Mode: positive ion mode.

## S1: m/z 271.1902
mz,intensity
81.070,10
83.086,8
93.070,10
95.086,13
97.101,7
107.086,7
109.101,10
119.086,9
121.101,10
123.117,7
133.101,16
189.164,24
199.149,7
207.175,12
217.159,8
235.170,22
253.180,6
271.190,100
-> Precursor loses H2O to 253.180, 2 H2O to 235.170, 3 H2O to 217.159, CH2O2 + H2O to 207.175. Assigned ions: 235.170 C15H23O2+, 189.164 C14H21+, 133.101 C10H13+, 95.086 C7H11+. C15H27O4+; most likely C15H26O4 as [M+H]+. No structure assigned. Likely class: Fatty Acyls. RT = 253 s

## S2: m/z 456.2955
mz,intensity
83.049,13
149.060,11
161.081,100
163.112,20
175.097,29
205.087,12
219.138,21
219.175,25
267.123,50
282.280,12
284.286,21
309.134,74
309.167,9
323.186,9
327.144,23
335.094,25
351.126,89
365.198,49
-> Assigned ions: 267.123 C14H19O5+, 175.097 C8H15O4+, 161.081 C7H13O4+. C24H42NO7+; most likely C24H38O7 as [M+NH4]+. No structure assigned. RT = 285 s.
Candidates for C24H38O7 [M+NH4]+, with the chance of each: CC(=O)OCC(CO)(CO)COC(=O)CCc1cc(C(C)(C)C)c(O)c(C(C)(C)C)c1 (in silico), p=20%; other, p=80%

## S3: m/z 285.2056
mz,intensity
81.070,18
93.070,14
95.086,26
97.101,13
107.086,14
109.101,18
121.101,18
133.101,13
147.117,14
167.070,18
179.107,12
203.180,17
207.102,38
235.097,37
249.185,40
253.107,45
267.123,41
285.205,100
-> Precursor loses 2 H2O to 249.185. Fragment formulas: 249.185 C16H25O2+, 203.180 C15H23+, 121.101 C9H13+, 109.101 C8H13+, 95.086 C7H11+, 81.070 C6H9+. Composition C16H29O4+; not identified further. RT = 272 s

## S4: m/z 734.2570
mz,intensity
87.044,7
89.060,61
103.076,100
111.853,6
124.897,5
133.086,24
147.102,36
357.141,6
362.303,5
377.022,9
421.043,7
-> Fragments with one fitting formula: 133.086 C6H13O3+, 103.076 C5H11O2+, 89.060 C4H9O2+, 87.044 C4H7O2+. Commonly read as 133.086 (polyethylene glycol unit), 89.060 (polyethylene glycol unit), though other structures fit. Formula candidates: C40H41NNaO11+ (90% of fragment height). RT = 291 s

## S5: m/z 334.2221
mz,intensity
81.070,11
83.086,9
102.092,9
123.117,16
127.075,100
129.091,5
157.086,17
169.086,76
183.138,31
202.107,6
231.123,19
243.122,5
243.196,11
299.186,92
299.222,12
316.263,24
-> Precursor loses H2O + NH3 to 299.186. Ion formula probably C16H32NO6+. This scan alone may not settle the call. RT = 248 s.
Candidates for C16H28O6 [M+NH4]+, with the chance of each: 2,3,10,11-tetrahydropyrenophorol, CC1CCC(O)CCC(=O)OC(C)CCC(O)CCC(=O)O1, p=10%; other, p=90%

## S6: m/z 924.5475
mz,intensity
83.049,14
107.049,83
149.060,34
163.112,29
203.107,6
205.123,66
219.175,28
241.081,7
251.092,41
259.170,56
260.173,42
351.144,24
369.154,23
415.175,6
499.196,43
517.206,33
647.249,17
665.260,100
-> Fragments with one fitting formula: 163.112 C11H15O+, 83.049 C5H7O+. RT = 405 s

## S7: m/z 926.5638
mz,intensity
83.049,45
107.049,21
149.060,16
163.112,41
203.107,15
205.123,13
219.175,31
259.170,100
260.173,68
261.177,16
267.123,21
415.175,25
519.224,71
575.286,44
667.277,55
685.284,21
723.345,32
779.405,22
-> Fragments with one fitting formula: 163.112 C11H15O+, 107.049 C7H7O+, 83.049 C5H7O+. RT = 399 s

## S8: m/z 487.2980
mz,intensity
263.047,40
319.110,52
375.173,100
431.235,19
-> Precursor loses C4H8 to 431.235. Peaks explained: 431.235 C25H36O4P+, 375.173 C21H28O4P+, 319.110 C17H20O4P+, 263.047 C13H12O4P+. [M+H]+ of C29H43O4P; best candidate, uncertain: CC(C)(C)c1cc2c(c(C(C)(C)C)c1)OP(=O)(O)Oc1c(cc(C(C)(C)C)cc1C(C)(C)C)C2. Likely class: Organic phosphoric acids and derivatives. RT = 406 s.
Candidates for C29H43O4P [M+H]+, with the chance of each: CC(C)(C)c1cc2c(c(C(C)(C)C)c1)OP(=O)(O)Oc1c(cc(C(C)(C)C)cc1C(C)(C)C)C2, p=54%; CC(C)(C)c1ccc2c(C(C)(C)C)c1Cc1c(C(C)(C)C)ccc(c1C(C)(C)C)OP(=O)(O)O2, p=4%; COP1(=O)Oc2c(cc(C(C)(C)C)cc2C(C)(C)C)-c2cc(C(C)(C)C)cc(C(C)(C)C)c2O1, p=4%; CC(C)(C)c1cc2c(c(C(C)(C)C)c1)Cc1c(cc(C(C)(C)C)cc1C(C)(C)C)OP(=O)(O)O2, p=4%; other, p=34%

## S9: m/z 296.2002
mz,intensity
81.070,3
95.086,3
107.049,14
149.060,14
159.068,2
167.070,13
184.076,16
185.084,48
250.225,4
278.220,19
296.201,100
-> Fragments with one fitting formula: 107.049 C7H7O+, 95.086 C7H11+, 81.070 C6H9+. RT = 288 s

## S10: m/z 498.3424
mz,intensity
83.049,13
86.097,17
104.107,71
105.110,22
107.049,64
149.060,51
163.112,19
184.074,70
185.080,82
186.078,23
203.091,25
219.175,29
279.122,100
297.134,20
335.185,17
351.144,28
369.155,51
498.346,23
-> Formula candidates: C27H48NO7+ (68% of fragment height). If right, neutral C27H47NO7, [M+H]+. Under C27H48NO7+: assigned ions: 185.080 C9H13O4+, 104.107 C5H14NO+. RT = 300 s

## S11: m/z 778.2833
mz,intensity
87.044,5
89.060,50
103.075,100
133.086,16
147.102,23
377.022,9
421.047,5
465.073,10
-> Fragments with one fitting formula: 147.102 C7H15O3+, 133.086 C6H13O3+, 103.075 C5H11O2+, 89.060 C4H9O2+. Commonly read as 133.086 (polyethylene glycol unit), 89.060 (polyethylene glycol unit), though other structures fit. RT = 290 s

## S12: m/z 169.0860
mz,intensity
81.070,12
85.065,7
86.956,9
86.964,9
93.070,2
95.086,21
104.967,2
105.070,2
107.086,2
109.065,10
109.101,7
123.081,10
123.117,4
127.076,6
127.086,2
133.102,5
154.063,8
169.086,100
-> Precursor loses C2H2O to 127.076, CH2O2 to 123.081, C2H4O2 to 109.065, C2H2O3 to 95.086. Fragments: 127.076 C7H11O2+, 123.081 C8H11O+, 109.065 C7H9O+, 95.086 C7H11+, 85.065 C5H9O+, 81.070 C6H9+. C9H13O3+; most likely C9H12O3 as [M+H]+. No structure assigned. RT = 246 s.
Candidates for C9H12O3 [M+H]+, with the chance of each: 1,8-dimethyl-3-oxabicyclo[3.2.1]octane-2,4-dione, CC1C2CCC1(C)C(=O)OC2=O, p=5%; 6,6-dimethyl-3-oxabicyclo[3.2.1]octane-2,4-dione, CC1(C)CC2CC1C(=O)OC2=O, p=5%; methylhexahydrophthalic anhydride, CC12CCCCC1C(=O)OC2=O, p=4%; other, p=86%

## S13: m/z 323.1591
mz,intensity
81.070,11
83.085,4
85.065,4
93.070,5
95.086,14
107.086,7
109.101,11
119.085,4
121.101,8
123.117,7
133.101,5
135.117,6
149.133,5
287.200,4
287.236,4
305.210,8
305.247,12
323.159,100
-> Fragments with one fitting formula: 123.117 C9H15+, 121.101 C9H13+, 109.101 C8H13+, 95.086 C7H11+, 81.070 C6H9+. RT = 288 s

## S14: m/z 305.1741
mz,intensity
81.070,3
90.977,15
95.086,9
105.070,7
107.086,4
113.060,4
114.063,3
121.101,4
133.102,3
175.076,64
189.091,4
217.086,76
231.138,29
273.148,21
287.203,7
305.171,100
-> Precursor loses CH4O to 273.148. Formula candidates: C18H25O4+ (81% of fragment height). Under C18H25O4+: fragment formulas: 231.138 C15H19O2+, 217.086 C13H13O3+, 175.076 C11H11O2+. RT = 242 s

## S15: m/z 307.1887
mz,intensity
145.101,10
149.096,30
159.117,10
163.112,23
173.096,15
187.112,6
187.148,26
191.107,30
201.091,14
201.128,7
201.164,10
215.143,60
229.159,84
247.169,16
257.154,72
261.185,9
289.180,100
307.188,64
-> Fragments with one fitting formula: 163.112 C11H15O+, 159.117 C12H15+, 145.101 C11H13+. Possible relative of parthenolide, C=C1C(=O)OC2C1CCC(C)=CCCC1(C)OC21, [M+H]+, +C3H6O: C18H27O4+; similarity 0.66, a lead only. RT = 263 s

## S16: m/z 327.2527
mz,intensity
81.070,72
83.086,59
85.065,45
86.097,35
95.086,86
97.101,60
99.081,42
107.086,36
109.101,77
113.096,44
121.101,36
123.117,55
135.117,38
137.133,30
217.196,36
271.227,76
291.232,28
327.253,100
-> Precursor loses 2 H2O to 291.232. Fragments with one fitting formula: 109.101 C8H13+, 97.101 C7H13+, 95.086 C7H11+, 83.086 C6H11+, 81.070 C6H9+. RT = 286 s

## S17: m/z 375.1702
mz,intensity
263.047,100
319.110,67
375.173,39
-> Main product ions: 319.110 C17H20O4P+, 263.047 C13H12O4P+. Ion formula probably C21H28O4P+. RT = 367 s.
Candidates for C21H27O4P [M+H]+, with the chance of each: CCCCOP(=O)(OCCCC)Oc1cccc2c1Cc1ccccc1-2 (in silico), p=11%; CC(C)(C)c1ccc2c(c1)Cc1cc(C(C)(C)C)ccc1OP(=O)(O)O2, p=5%; other, p=84%

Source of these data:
Sample origin: Homo sapiens
Instrument: Q Exactive
Clinical group: no disease reported
Method: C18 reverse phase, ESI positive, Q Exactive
Extract: methanol-water (1:1)
Material: tooth powder
Dataset: phase2 1000 teeth
